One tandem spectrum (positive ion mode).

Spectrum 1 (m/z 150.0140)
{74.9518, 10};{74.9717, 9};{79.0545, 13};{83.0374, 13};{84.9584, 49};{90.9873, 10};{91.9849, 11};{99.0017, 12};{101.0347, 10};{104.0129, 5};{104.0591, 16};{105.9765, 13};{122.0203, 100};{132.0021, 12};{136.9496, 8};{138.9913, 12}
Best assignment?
Mass differences fit H2O to 132.0021. tR 0.6 min.

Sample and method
Organisms in the study include: Mus musculus, Trypanosoma cruzi
Acquired on: maXis
Study: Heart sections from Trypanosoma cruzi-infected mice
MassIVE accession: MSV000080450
